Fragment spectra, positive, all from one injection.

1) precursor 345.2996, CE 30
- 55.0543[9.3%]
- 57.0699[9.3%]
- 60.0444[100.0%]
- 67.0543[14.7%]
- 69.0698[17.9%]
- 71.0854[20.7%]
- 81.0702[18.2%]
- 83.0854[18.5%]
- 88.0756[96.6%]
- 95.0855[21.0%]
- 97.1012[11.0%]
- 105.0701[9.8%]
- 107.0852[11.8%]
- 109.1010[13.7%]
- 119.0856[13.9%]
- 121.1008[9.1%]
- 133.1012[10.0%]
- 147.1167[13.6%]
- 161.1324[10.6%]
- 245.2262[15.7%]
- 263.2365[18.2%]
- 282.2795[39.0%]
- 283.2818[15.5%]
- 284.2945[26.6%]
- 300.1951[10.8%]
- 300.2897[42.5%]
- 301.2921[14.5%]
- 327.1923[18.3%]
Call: Best ion formula, uncertain: C20H41O4+. Another ion of the same compound would help confirm this. RT = 4.6 min

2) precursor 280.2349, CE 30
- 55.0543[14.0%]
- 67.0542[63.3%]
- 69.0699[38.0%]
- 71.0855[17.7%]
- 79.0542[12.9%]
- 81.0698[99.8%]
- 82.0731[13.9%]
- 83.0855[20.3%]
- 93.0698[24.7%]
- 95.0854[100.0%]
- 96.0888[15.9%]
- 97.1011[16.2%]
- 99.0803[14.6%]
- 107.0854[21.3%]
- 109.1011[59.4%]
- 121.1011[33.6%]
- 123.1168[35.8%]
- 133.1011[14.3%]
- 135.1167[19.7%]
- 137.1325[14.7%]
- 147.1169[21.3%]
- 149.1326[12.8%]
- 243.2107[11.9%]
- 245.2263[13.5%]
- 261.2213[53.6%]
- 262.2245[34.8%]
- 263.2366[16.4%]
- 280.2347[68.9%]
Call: Ion formula C18H31O2+; adduct and structure open. Likely class: Fatty Acyls. The selected precursor is its M+1 isotope peak. RT = 4.7 min

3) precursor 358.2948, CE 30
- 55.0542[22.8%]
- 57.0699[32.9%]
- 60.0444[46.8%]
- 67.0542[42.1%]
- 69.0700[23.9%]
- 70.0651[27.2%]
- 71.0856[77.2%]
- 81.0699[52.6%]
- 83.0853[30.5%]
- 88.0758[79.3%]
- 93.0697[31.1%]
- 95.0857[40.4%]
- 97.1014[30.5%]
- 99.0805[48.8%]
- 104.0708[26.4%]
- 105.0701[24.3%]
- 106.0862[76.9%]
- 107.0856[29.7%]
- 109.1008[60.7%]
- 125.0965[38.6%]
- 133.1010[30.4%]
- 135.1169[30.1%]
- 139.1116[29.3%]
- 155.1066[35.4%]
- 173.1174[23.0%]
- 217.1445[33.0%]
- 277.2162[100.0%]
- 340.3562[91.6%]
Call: Best ion formula, uncertain: C20H40NO4+. RT = 4.7 min.
Assigned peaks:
  55.0542 = C4H7+
  57.0699 = C4H9+
  67.0542 = C5H7+
  69.0700 = C5H9+
  71.0856 = C5H11+
  81.0699 = C6H9+
  83.0853 = C6H11+
  93.0697 = C7H9+
  95.0857 = C7H11+
  97.1014 = C7H13+
  99.0805 = C6H11O+
  105.0701 = C8H9+
  107.0856 = C8H11+
  109.1008 = C8H13+
  125.0965 = C8H13O+
  133.1010 = C10H13+
  135.1169 = C10H15+
  139.1116 = C9H15O+
  155.1066 = C9H15O2+
  173.1174 = C9H17O3+
  217.1445 = C11H21O4+
  277.2162 = C18H29O2+ (loss of C2H11NO2)

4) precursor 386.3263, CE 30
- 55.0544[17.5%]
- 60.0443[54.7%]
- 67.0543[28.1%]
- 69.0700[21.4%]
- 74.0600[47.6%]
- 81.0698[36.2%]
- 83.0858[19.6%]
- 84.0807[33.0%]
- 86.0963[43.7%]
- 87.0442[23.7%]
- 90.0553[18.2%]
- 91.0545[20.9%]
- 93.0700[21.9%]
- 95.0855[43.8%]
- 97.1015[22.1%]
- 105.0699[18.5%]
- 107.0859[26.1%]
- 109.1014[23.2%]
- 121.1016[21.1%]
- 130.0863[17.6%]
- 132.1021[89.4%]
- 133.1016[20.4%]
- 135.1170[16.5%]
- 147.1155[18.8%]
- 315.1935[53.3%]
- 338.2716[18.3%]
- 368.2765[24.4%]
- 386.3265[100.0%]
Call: Best ion formula, uncertain: C22H44NO4+. RT = 4.7 min.
Assigned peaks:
  55.0544 = C4H7+
  60.0443 = C2H6NO+
  67.0543 = C5H7+
  69.0700 = C5H9+
  74.0600 = C3H8NO+
  81.0698 = C6H9+
  83.0858 = C6H11+
  84.0807 = C5H10N+
  86.0963 = C5H12N+
  87.0442 = C4H7O2+
  90.0553 = C3H8NO2+
  91.0545 = C7H7+
  93.0700 = C7H9+
  95.0855 = C7H11+
  97.1015 = C7H13+
  105.0699 = C8H9+
  107.0859 = C8H11+
  109.1014 = C8H13+
  121.1016 = C9H13+
  130.0863 = C6H12NO2+
  132.1021 = C6H14NO2+
  133.1016 = C10H13+
  135.1170 = C10H15+
  386.3265 = C22H44NO4+ precursor

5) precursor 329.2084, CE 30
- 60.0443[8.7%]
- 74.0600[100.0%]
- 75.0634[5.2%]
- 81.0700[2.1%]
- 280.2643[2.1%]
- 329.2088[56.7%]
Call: Ion formula C19H30NaO3+; adduct and structure open. Another ion of the same compound would help confirm this. Much of the strong signal is not assigned to this ion. RT = 4.7 min

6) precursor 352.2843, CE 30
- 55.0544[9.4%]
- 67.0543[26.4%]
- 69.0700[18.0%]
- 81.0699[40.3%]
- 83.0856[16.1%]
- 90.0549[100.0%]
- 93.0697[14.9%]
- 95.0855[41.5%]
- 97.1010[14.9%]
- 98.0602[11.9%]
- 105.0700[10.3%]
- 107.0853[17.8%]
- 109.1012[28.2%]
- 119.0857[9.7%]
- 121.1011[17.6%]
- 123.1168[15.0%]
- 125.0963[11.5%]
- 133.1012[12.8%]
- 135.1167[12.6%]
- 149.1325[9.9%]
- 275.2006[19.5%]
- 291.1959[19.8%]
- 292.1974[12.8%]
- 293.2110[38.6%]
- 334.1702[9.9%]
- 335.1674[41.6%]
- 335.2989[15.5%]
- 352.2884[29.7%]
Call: A weak lead: FA 18:2 amide of alanine, C21H37NO3, [M+H]+. RT = 4.7 min.
Assigned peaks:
  55.0544 = C4H7+
  67.0543 = C5H7+
  69.0700 = C5H9+
  81.0699 = C6H9+
  83.0856 = C6H11+
  90.0549 = C3H8NO2+
  93.0697 = C7H9+
  95.0855 = C7H11+
  97.1010 = C7H13+
  98.0602 = C5H8NO+
  105.0700 = C8H9+
  107.0853 = C8H11+
  109.1012 = C8H13+
  119.0857 = C9H11+
  121.1011 = C9H13+
  123.1168 = C9H15+
  125.0963 = C8H13O+
  133.1012 = C10H13+
  135.1167 = C10H15+
  149.1325 = C11H17+
  275.2006 = C18H27O2+ (loss of C3H11NO)
  293.2110 = C18H29O3+ (loss of C3H9N)
  352.2884 = C21H38NO3+ precursor

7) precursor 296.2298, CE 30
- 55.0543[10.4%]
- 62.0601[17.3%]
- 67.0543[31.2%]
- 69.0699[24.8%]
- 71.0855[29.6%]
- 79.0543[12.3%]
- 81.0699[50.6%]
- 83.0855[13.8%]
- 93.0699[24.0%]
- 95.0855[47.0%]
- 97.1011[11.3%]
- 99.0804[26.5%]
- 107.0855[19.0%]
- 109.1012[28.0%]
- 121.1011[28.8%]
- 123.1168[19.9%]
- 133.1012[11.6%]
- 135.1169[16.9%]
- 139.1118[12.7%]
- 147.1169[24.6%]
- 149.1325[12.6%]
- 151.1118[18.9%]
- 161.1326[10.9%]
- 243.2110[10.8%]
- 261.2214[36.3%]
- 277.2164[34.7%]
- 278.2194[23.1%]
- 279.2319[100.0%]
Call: Ion formula C18H31O3+; adduct and structure open. The selected precursor is its M+1 isotope peak. RT = 4.7 min

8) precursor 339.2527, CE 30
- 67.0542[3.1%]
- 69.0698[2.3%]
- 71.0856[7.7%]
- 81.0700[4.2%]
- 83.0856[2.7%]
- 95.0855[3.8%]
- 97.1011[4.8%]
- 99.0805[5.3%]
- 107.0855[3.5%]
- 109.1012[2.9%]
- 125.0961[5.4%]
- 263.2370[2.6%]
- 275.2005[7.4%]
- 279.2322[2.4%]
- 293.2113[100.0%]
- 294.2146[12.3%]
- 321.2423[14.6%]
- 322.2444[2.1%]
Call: A weak lead: FA 18:3;O2 ethyl ester, C20H34O4, [M+H]+. RT = 4.7 min.
Assigned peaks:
  71.0856 = C5H11+
  81.0700 = C6H9+
  97.1011 = C7H13+
  99.0805 = C6H11O+
  125.0961 = C8H13O+
  275.2005 = C18H27O2+ (loss of C2H8O2)
  293.2113 = C18H29O3+ (loss of C2H6O)
  321.2423 = C20H33O3+ (loss of H2O)

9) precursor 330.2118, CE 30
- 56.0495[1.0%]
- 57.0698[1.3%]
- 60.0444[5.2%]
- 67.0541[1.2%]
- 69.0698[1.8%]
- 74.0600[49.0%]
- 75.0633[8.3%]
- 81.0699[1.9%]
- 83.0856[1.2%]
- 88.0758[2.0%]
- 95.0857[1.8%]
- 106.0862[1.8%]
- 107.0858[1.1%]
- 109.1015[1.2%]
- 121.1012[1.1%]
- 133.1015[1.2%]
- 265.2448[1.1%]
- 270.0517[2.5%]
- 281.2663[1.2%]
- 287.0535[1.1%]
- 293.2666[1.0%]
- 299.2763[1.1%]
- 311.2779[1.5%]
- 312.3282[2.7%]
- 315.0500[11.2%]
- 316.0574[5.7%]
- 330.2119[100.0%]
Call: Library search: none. No confident formula. By mass alone: 74.0600 C3H8NO+, 60.0444 C2H6NO+. RT = 4.7 min

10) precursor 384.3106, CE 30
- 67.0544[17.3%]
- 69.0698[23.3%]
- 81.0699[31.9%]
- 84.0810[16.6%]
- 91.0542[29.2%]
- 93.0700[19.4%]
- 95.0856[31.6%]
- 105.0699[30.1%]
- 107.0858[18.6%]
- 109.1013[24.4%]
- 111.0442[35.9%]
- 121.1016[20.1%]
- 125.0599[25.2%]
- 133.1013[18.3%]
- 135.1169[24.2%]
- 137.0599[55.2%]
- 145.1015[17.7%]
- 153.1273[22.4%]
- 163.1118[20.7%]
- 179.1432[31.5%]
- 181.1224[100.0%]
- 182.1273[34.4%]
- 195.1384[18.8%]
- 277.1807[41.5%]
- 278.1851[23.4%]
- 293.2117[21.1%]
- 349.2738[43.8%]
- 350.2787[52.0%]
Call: C22H42NO4+; most likely C22H38O4 as [M+NH4]+. No structure assigned. RT = 4.7 min.
Assigned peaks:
  67.0544 = C5H7+
  69.0698 = C5H9+
  81.0699 = C6H9+
  91.0542 = C7H7+
  93.0700 = C7H9+
  95.0856 = C7H11+
  105.0699 = C8H9+
  107.0858 = C8H11+
  109.1013 = C8H13+
  111.0442 = C6H7O2+
  121.1016 = C9H13+
  125.0599 = C7H9O2+
  133.1013 = C10H13+
  135.1169 = C10H15+
  137.0599 = C8H9O2+
  145.1015 = C11H13+
  153.1273 = C10H17O+
  163.1118 = C11H15O+
  179.1432 = C12H19O+
  181.1224 = C11H17O2+
  195.1384 = C12H19O2+
  349.2738 = C22H37O3+ (loss of H2O + NH3)

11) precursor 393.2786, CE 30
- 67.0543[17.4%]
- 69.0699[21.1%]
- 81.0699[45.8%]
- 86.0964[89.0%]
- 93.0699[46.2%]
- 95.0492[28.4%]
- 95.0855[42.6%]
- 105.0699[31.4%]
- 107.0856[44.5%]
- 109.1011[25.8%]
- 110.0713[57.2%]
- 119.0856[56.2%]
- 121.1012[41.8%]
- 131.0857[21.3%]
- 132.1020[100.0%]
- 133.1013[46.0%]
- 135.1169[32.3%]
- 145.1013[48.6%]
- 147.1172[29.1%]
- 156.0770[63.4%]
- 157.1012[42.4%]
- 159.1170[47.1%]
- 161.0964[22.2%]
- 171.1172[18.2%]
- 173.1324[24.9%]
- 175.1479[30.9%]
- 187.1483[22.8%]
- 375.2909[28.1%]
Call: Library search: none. No confident formula. By mass alone: 173.1324 C13H17+, 171.1172 C13H15+, 159.1170 C12H15+, 157.1012 C12H13+, 147.1172 C11H15+, 145.1013 C11H13+, 135.1169 C10H15+, 133.1013 C10H13+, 132.1020 C6H14NO2+, 131.0857 C10H11+, 121.1012 C9H13+, 119.0856 C9H11+, 110.0713 C5H8N3+, 109.1011 C8H13+, 107.0856 C8H11+, 105.0699 C8H9+, 95.0855 C7H11+, 95.0492 C6H7O+, 93.0699 C7H9+, 86.0964 C5H12N+, 81.0699 C6H9+, 69.0699 C5H9+, 67.0543 C5H7+. Possible markers: 110.0713 (histidine immonium), 86.0964 (leucine or isoleucine immonium). RT = 4.7 min

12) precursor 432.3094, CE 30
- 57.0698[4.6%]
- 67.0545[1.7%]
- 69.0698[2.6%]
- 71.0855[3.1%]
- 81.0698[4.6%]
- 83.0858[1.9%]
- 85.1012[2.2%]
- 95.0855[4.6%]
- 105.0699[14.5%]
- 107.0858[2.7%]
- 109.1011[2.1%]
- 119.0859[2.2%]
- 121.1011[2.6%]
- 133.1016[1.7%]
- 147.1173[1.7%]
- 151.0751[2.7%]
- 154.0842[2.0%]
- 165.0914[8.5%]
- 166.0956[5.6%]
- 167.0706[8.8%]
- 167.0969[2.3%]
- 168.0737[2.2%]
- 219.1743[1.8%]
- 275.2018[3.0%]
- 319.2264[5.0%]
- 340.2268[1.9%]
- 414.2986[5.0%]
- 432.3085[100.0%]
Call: Best ion formula, uncertain: C24H43NNaO4+. RT = 4.7 min.
Assigned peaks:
  57.0698 = C4H9+
  67.0545 = C5H7+
  69.0698 = C5H9+
  71.0855 = C5H11+
  81.0698 = C6H9+
  83.0858 = C6H11+
  85.1012 = C6H13+
  95.0855 = C7H11+
  105.0699 = C8H9+
  107.0858 = C8H11+
  109.1011 = C8H13+
  119.0859 = C9H11+
  121.1011 = C9H13+
  133.1016 = C10H13+
  147.1173 = C11H15+
  151.0751 = C9H11O2+
  154.0842 = C6H13NNaO2+
  165.0914 = C10H13O2+
  167.0706 = C9H11O3+
  219.1743 = C15H23O+
  275.2018 = C18H27O2+
  319.2264 = C20H31O3+
  414.2986 = C24H41NNaO3+ (loss of H2O)
  432.3085 = C24H43NNaO4+ precursor

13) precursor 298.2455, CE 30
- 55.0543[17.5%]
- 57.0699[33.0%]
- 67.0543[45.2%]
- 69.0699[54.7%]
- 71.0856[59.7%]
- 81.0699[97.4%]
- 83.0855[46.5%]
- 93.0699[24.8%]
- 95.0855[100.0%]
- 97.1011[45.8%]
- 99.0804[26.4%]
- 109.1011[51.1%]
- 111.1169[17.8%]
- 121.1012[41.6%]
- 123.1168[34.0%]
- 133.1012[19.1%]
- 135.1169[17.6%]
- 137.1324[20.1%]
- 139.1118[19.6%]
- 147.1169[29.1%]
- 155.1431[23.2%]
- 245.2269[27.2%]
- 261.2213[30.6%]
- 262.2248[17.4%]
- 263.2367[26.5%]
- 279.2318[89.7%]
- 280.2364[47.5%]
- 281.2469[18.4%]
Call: Ion formula C18H33O3+; adduct and structure open. The selected precursor is its M+1 isotope peak. The spectrum may be mixed. RT = 4.7 min

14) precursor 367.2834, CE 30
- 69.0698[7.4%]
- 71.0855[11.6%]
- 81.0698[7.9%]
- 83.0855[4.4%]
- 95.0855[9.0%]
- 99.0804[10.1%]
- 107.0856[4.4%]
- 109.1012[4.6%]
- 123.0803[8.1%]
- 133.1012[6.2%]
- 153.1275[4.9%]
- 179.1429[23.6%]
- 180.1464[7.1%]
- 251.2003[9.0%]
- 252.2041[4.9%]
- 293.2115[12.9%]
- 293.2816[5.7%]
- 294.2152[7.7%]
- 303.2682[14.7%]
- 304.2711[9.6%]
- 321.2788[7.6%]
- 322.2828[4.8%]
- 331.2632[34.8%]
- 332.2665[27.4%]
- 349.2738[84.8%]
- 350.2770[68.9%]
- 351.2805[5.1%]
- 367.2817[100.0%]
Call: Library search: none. No confident formula. Precursor loses H2O to 349.2738, 2 H2O to 331.2632, CH2O2 + H2O to 303.2682. By mass alone: 153.1275 C10H17O+, 133.1012 C10H13+, 123.0803 C8H11O+, 109.1012 C8H13+, 107.0856 C8H11+, 99.0804 C6H11O+, 95.0855 C7H11+, 83.0855 C6H11+, 81.0698 C6H9+, 71.0855 C5H11+, 69.0698 C5H9+. RT = 4.6 min

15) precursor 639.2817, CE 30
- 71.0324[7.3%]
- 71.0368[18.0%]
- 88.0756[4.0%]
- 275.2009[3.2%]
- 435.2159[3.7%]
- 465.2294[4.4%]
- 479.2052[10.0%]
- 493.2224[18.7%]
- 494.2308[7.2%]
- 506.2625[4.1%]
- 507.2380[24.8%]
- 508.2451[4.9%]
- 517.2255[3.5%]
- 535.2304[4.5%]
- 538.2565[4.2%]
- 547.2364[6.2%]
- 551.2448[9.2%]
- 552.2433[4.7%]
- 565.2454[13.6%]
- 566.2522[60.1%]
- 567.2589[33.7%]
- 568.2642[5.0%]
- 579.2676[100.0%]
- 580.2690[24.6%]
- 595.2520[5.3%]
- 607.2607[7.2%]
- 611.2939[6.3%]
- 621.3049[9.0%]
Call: C36H39N4O7+; most likely C36H38N4O7 as [M+H]+. No structure assigned. Likely class: Tetrapyrroles and derivatives. The spectrum may be mixed. RT = 4.7 min.
Assigned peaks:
  88.0756 = C4H10NO+
  465.2294 = C29H29N4O2+
  479.2052 = C28H31O7+
  508.2451 = C28H34N3O6+
  565.2454 = C33H33N4O5+ (loss of C3H6O2)
  567.2589 = C33H35N4O5+ (loss of C3H4O2)

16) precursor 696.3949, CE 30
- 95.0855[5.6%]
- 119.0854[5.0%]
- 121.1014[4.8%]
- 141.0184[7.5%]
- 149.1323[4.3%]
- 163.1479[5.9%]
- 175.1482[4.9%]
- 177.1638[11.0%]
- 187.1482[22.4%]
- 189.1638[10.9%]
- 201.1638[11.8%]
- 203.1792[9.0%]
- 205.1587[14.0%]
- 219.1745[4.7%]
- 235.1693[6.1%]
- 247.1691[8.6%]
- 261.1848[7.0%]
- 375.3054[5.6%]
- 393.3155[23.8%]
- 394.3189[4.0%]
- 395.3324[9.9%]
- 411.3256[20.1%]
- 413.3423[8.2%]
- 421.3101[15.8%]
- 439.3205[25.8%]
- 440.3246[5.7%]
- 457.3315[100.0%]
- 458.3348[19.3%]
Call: Likely Medicagenic acid 3-O-b-glucuronide, CC1(C)CCC2(C(=O)O)CCC3(C)C(=CCC4C5(C)CC(O)C(OC6OC(C(=O)O)C(O)C(O)C6O)C(C)(C(=O)O)C5CCC43C)C2C1 or a close isomer (C36H54O12, [M+NH4]+). RT = 4.7 min.
Candidates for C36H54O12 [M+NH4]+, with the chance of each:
  10% Medicagenic acid 3-O-b-glucuronide, CC1(C)CCC2(C(=O)O)CCC3(C)C(=CCC4C5(C)CC(O)C(OC6OC(C(=O)O)C(O)C(O)C6O)C(C)(C(=O)O)C5CCC43C)C2C1
  90% other
Assigned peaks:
  95.0855 = C7H11+
  119.0854 = C9H11+
  121.1014 = C9H13+
  141.0184 = C6H5O4+
  149.1323 = C11H17+
  163.1479 = C12H19+
  175.1482 = C13H19+
  177.1638 = C13H21+
  187.1482 = C14H19+
  189.1638 = C14H21+
  201.1638 = C15H21+
  203.1792 = C15H23+
  205.1587 = C14H21O+
  219.1745 = C15H23O+
  235.1693 = C15H23O2+
  247.1691 = C16H23O2+
  261.1848 = C17H25O2+
  375.3054 = C28H39+
  393.3155 = C28H41O+
  395.3324 = C28H43O+
  411.3256 = C28H43O2+
  413.3423 = C28H45O2+
  421.3101 = C29H41O2+
  439.3205 = C29H43O3+
  457.3315 = C29H45O4+

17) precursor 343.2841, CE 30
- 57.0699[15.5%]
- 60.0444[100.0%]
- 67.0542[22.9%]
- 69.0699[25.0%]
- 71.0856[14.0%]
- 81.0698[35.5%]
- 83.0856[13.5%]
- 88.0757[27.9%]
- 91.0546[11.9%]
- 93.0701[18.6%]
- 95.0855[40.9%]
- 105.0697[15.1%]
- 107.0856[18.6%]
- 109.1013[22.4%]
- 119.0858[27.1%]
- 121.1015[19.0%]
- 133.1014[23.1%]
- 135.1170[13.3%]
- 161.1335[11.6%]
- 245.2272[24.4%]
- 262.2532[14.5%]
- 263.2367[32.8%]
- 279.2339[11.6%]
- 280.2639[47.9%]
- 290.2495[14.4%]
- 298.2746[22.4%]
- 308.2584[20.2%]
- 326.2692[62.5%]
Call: Ion formula C20H39O4+; adduct and structure open. Likely class: Fatty Acyls. RT = 4.7 min.
Assigned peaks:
  57.0699 = C4H9+
  67.0542 = C5H7+
  69.0699 = C5H9+
  71.0856 = C5H11+
  81.0698 = C6H9+
  83.0856 = C6H11+
  91.0546 = C7H7+
  93.0701 = C7H9+
  95.0855 = C7H11+
  105.0697 = C8H9+
  107.0856 = C8H11+
  109.1013 = C8H13+
  119.0858 = C9H11+
  121.1015 = C9H13+
  133.1014 = C10H13+
  135.1170 = C10H15+
  245.2272 = C18H29+ (loss of C2H10O4)
  263.2367 = C18H31O+ (loss of C2H8O3)

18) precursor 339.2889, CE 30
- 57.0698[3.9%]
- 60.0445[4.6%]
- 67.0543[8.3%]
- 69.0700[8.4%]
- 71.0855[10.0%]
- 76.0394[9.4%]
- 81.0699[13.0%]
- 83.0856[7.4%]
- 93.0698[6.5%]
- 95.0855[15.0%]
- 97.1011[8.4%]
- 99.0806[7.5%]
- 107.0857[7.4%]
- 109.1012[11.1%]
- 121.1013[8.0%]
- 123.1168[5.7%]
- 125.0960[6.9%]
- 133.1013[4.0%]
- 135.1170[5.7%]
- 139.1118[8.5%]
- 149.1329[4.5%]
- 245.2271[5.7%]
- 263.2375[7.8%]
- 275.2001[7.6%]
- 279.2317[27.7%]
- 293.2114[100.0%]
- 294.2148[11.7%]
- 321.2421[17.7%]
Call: Ion formula C21H39O3+; adduct and structure open. Much of the strong signal is not assigned to this ion. The spectrum may be mixed. RT = 4.7 min

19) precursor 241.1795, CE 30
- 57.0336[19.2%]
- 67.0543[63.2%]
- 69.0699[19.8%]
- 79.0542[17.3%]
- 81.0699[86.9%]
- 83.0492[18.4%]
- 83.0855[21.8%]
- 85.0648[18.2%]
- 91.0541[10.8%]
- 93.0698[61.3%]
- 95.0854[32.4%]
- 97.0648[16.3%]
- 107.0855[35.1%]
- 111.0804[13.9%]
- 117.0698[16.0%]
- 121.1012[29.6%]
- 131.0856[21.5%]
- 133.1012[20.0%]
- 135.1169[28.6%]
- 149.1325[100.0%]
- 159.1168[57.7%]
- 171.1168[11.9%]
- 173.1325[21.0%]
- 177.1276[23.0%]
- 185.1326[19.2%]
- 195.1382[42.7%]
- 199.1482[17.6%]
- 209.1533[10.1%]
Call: A weak lead: FA 12:2;O ethyl ester, C14H24O3, [M+H]+. RT = 4.7 min.
Assigned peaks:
  57.0336 = C3H5O+
  67.0543 = C5H7+
  69.0699 = C5H9+
  79.0542 = C6H7+
  81.0699 = C6H9+
  83.0492 = C5H7O+
  83.0855 = C6H11+
  85.0648 = C5H9O+
  91.0541 = C7H7+
  93.0698 = C7H9+
  95.0854 = C7H11+
  97.0648 = C6H9O+
  107.0855 = C8H11+
  111.0804 = C7H11O+
  117.0698 = C9H9+
  121.1012 = C9H13+
  131.0856 = C10H11+
  135.1169 = C10H15+
  149.1325 = C11H17+ (loss of C3H8O3)
  159.1168 = C12H15+ (loss of C2H10O3)
  171.1168 = C13H15+ (loss of CH10O3)
  173.1325 = C13H17+ (loss of CH8O3)
  177.1276 = C12H17O+ (loss of C2H8O2)
  195.1382 = C12H19O2+ (loss of C2H6O)
  209.1533 = C13H21O2+ (loss of CH4O)

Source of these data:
Source: Medicago sativa (alfalfa silage)
Acquired on: Thermo Orbitrap Exploris 120
Method: positive mode
Material: alfalfa silage
Treatment: no inoculation (water spray control)
This injection: sample source: CK Silage; factor: No inoculation; chromatography: Reversed phase; Phenomenex Kinetex HILIC (50 x 2.1 mm, 2.6 μm)
Study: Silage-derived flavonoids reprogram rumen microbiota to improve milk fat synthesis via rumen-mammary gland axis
